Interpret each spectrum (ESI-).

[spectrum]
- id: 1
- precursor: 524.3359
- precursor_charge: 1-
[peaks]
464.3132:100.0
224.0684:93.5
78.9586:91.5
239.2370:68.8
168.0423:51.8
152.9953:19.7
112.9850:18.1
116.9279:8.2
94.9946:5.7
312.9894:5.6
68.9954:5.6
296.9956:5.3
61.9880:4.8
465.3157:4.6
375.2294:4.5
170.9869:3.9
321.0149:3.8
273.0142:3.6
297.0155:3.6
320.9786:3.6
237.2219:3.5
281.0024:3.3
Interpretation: Likely formula C24H50NO6P ([M+HCOO]-, ion C25H51NO8P-). The spectrum may be mixed. Retention time: 9.1 min. CE 35.
Peak formulas, by exact mass: 78.9586 O3P-; 152.9953 C3H6O5P-; 168.0423 C4H11NO4P-; 224.0684 C7H15NO5P-; 239.2370 C16H31O-; 375.2294 C19H36O5P-; 464.3132 C23H47NO6P-

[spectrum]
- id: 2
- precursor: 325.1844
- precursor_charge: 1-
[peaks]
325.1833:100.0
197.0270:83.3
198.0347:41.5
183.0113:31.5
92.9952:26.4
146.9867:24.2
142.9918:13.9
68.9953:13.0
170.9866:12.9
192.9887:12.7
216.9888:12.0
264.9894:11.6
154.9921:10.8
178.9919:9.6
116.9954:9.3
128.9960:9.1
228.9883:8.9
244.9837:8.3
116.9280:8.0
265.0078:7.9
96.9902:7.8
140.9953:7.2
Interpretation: Likely formula C18H30O3S ([M-H]-, ion C18H29O3S-). The spectrum may be mixed. Retention time: 9.2 min. CE 35.

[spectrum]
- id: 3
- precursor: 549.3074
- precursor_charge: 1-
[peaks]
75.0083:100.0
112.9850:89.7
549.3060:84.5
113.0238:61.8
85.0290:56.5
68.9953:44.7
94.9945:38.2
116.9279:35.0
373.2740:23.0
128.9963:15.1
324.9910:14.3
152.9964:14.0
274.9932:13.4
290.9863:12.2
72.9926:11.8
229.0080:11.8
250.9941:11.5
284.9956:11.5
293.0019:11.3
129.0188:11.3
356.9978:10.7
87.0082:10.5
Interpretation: Best ion formula, uncertain: C30H45O9-. Much of the strong signal is not assigned to this ion. The spectrum may be mixed. Retention time: 9.2 min. CE 35.

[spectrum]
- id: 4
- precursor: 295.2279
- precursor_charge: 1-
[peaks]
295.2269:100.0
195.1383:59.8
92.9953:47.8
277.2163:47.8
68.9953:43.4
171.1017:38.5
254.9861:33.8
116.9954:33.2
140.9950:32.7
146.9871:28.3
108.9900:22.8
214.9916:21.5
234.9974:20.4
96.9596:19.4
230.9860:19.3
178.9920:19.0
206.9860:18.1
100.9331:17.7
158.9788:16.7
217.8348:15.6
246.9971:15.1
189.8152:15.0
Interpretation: The ion is C18H31O3-. May be an in-source fragment. Much of the strong signal is not assigned to this ion. Retention time: 9.9 min. CE 35.

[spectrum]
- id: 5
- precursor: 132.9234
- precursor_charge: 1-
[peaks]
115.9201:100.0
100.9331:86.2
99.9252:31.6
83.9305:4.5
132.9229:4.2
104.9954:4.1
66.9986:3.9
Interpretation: Likely inorganic or metal-containing ion. Retention time: 10.0 min. CE 35.

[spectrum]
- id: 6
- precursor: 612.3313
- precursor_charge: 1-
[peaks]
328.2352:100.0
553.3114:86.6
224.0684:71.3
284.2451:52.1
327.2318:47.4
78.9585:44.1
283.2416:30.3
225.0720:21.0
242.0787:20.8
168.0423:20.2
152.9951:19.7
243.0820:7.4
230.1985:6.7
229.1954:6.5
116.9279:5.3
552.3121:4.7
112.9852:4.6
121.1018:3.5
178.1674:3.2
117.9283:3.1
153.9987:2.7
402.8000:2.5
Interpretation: Best ion formula, uncertain: C31H51NO9P-. Retention time: 10.0 min. CE 35.

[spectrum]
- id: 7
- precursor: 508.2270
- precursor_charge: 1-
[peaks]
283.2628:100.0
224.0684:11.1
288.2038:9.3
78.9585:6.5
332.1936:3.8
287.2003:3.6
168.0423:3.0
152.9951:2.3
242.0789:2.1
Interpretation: The ion is C26H35O10-. The selected precursor is its M+1 isotope peak. The spectrum may be mixed. Retention time: 10.5 min. CE 35.

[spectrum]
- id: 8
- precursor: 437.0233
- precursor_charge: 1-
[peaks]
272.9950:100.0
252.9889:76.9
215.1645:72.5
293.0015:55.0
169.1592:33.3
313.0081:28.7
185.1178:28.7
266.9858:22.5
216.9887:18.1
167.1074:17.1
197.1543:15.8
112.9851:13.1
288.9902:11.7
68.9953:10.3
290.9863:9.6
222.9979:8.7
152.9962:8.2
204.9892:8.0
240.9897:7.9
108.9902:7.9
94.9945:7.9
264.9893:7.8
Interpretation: Formula: undetermined. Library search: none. The spectrum may be mixed. Retention time: 11.0 min. CE 35.

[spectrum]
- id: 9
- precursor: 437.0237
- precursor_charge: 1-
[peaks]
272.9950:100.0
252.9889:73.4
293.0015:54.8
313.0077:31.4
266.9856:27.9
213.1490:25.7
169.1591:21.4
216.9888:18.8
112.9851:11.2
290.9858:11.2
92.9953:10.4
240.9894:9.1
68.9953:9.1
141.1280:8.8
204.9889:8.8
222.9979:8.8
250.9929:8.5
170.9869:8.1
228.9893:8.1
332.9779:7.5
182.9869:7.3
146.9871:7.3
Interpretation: Formula: undetermined. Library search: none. The spectrum may be mixed. Retention time: 11.5 min. CE 35.

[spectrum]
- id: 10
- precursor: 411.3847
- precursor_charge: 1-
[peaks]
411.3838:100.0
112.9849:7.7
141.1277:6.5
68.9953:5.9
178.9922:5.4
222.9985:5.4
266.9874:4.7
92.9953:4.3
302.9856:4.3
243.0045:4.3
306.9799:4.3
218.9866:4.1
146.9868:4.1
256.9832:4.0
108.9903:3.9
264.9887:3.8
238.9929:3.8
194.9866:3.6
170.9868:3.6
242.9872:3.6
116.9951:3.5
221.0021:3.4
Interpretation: Best ion formula, uncertain: C26H51O3-. The spectrum may be mixed. Retention time: 12.3 min. CE 35.

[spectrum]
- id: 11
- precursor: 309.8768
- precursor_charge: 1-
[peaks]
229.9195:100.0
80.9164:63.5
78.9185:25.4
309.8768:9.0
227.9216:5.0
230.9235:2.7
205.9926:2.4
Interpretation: Likely inorganic or metal-containing ion. Retention time: 12.6 min. CE 35.

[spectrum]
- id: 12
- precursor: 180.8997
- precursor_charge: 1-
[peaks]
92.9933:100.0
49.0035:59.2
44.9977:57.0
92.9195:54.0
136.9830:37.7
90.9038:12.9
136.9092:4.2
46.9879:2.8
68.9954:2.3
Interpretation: Likely inorganic or metal-containing ion. The spectrum may be mixed. Retention time: 13.5 min. CE 35.

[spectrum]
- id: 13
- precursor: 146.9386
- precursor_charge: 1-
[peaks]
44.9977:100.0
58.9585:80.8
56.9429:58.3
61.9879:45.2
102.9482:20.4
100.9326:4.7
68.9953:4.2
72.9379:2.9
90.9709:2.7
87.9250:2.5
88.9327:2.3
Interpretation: Likely inorganic or metal-containing ion. Retention time: 13.5 min. CE 35.

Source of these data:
Source: Homo sapiens
Instrument: Thermo Orbitrap Fusion Lumos Tribrid
Study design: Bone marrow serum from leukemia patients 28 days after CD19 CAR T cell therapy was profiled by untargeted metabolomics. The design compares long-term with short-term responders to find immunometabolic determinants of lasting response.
Method: reversed-phase negative
Treatment: CD19 CAR T cell therapy
Clinical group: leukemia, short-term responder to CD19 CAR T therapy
Time: day 28 after CAR T infusion
Material: bone marrow serum
Study: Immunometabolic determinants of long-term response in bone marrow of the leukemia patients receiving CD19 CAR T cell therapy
